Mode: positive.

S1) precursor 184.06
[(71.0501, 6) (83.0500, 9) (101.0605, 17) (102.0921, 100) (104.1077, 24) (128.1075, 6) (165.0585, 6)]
Low-mass fragments fit 83.0500 C5H7O+, 71.0501 C4H7O+. No confident formula. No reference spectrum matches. RT = 321 s

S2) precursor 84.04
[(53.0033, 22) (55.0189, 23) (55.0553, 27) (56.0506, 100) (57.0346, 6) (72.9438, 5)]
No confident formula. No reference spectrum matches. RT = 336 s

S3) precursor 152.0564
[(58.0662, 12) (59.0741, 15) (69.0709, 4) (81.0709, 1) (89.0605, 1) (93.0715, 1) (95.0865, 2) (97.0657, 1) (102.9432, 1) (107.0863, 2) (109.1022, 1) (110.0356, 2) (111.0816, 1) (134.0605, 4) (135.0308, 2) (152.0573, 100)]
Low-mass fragments fit 89.0605 C4H9O2+. No confident formula. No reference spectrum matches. RT = 345 s

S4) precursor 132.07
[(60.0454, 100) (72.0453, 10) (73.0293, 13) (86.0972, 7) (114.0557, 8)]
No confident formula. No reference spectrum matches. RT = 315 s

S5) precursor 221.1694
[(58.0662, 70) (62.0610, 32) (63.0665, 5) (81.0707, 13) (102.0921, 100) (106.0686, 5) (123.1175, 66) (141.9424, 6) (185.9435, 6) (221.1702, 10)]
Low-mass fragments fit 102.0921 C5H12NO+, 62.0610 C2H8NO+, 58.0662 C3H8N+. No confident formula. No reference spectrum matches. RT = 308 s

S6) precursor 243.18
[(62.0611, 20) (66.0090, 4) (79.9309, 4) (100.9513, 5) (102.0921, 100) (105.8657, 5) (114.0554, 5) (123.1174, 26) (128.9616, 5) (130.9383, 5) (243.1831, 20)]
Low-mass fragments fit 123.1174 C9H15+, 114.0554 C5H8NO2+, 102.0921 C5H12NO+, 62.0611 C2H8NO+. No confident formula. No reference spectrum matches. RT = 291 s

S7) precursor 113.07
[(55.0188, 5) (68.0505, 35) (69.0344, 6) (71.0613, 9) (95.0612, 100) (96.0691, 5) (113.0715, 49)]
Low-mass fragments fit 95.0612 C5H7N2+, 71.0613 C3H7N2+, 69.0344 C4H5O+, 68.0505 C4H6N+, 55.0188 C3H3O+. No confident formula. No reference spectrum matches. RT = 326 s

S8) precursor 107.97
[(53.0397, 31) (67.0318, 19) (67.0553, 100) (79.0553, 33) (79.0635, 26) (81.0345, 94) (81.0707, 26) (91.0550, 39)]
No confident formula. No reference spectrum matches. RT = 349 s

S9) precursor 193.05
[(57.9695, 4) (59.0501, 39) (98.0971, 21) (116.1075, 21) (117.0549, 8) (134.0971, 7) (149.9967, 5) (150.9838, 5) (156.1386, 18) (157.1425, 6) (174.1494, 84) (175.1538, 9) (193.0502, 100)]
Low-mass fragments fit 117.0549 C5H9O3+, 59.0501 C3H7O+. No confident formula. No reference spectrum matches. RT = 310 s

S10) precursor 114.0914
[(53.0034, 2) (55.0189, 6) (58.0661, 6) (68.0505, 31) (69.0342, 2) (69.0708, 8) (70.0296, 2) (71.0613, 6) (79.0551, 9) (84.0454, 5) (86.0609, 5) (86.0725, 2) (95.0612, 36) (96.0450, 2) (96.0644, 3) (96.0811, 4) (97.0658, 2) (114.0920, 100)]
Low-mass fragments fit 97.0658 C6H9O+, 96.0811 C6H10N+, 86.0609 C4H8NO+, 84.0454 C4H6NO+, 71.0613 C3H7N2+, 70.0296 C3H4NO+, 69.0708 C5H9+, 69.0342 C4H5O+, 68.0505 C4H6N+, 58.0661 C3H8N+, 55.0189 C3H3O+. No confident formula. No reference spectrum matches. RT = 325 s

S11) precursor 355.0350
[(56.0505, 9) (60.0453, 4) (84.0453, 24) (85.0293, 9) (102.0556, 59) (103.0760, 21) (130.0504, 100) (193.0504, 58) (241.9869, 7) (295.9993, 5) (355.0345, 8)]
Low-mass fragments fit 130.0504 C5H8NO3+, 102.0556 C4H8NO2+, 85.0293 C4H5O2+, 84.0453 C4H6NO+, 56.0505 C3H6N+. Possible markers: 84.0453 (glutamate or glutamine fragment). No confident formula. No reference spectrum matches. RT = 322 s

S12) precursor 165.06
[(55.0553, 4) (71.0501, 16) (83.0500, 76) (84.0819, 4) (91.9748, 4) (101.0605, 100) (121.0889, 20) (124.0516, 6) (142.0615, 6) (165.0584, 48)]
Low-mass fragments fit 101.0605 C5H9O2+, 71.0501 C4H7O+. No confident formula. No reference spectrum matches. RT = 308 s

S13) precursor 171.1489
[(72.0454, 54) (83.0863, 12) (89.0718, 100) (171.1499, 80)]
Low-mass fragments fit 89.0718 C3H9N2O+, 83.0863 C6H11+, 72.0454 C3H6NO+. No confident formula. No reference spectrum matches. RT = 292 s

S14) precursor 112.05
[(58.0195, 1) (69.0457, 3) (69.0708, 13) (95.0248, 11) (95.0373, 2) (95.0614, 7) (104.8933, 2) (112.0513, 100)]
Low-mass fragments fit 69.0457 C3H5N2+. No confident formula. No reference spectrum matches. RT = 283 s

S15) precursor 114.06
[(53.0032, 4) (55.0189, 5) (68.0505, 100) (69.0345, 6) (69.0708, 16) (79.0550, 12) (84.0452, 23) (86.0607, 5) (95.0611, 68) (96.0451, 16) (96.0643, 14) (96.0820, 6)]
No confident formula. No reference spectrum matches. RT = 340 s

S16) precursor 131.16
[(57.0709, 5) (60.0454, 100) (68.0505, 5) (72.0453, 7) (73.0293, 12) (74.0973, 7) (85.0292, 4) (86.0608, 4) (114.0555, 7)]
No confident formula. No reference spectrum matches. RT = 325 s

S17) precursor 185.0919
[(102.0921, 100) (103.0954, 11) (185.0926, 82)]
No confident formula. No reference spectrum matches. RT = 277 s

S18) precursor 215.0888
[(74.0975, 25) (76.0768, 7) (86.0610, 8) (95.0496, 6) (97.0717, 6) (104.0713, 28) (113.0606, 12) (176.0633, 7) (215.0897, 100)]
No confident formula. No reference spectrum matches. RT = 294 s

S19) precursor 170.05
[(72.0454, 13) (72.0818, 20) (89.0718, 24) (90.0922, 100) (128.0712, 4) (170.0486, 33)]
Low-mass fragments fit 90.0922 C4H12NO+, 72.0818 C4H10N+. No confident formula. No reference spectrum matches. RT = 333 s

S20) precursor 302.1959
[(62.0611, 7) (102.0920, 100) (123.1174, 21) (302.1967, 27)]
Low-mass fragments fit 123.1174 C9H15+, 62.0611 C2H8NO+. No confident formula. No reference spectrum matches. RT = 316 s

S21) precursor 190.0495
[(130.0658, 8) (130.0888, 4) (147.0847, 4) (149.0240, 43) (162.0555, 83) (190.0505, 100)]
Low-mass fragments fit 130.0658 C9H8N+. No confident formula. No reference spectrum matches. RT = 332 s

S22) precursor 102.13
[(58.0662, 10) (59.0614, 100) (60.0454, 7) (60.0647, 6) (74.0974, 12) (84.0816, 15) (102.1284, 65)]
Low-mass fragments fit 74.0974 C4H12N+, 58.0662 C3H8N+. No confident formula. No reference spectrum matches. RT = 326 s

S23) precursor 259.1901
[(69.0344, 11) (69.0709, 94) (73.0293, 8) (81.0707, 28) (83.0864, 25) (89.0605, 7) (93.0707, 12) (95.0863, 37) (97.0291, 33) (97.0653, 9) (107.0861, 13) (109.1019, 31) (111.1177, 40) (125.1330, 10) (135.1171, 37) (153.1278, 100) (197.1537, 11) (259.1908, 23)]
Low-mass fragments fit 125.1330 C9H17+, 111.1177 C8H15+, 109.1019 C8H13+, 95.0863 C7H11+, 89.0605 C4H9O2+, 83.0864 C6H11+, 81.0707 C6H9+, 73.0293 C3H5O2+, 69.0709 C5H9+, 69.0344 C4H5O+. No confident formula. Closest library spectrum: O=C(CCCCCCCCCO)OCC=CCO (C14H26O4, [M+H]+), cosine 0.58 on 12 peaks; too weak to name it. RT = 340 s

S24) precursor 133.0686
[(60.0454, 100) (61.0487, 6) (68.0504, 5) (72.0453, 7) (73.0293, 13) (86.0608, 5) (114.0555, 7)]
Ion formula C5H10NO3+; adduct and structure open. The selected precursor is its M+1 isotope peak. RT = 328 s

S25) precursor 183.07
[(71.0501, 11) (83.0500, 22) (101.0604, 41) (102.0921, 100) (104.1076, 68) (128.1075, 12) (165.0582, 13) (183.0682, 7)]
No confident formula. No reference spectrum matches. RT = 324 s

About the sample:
Source: Bradyrhizobium
Instrument: Q Exactive
Preparation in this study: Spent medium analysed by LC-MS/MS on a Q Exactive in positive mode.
Method: Q Exactive, positive mode, LC-MS/MS
Material: spent medium
Treatment: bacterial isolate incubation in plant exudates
Strain: URHA0013
Title: Avena isolates exudates uptake
Repository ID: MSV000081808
